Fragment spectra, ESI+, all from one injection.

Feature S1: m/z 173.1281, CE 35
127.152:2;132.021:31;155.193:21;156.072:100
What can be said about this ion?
Composition C8H17N2O2+; not identified further. A better scan would help confirm this. Much of the strong signal is not assigned to this ion. tR 695 s.

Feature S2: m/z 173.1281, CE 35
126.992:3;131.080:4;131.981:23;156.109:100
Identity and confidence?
Tentative composition C8H17N2O2+. A better scan would help confirm this. Much of the strong signal is not assigned to this ion. tR 697 s.

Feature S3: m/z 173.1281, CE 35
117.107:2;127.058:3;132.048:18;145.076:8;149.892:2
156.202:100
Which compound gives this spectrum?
Tentative composition C8H17N2O2+. A better scan would help confirm this. Much of the strong signal is not assigned to this ion. tR 699 s.

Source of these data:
Source given for the study: Brassica oleracea var. capitata
Instrument: LTQ-FT (Thermo Fisher Scientific)
Run details: tissue: leaf; organism: Brassica oleracea var. capitata; cultivar: T-767
Data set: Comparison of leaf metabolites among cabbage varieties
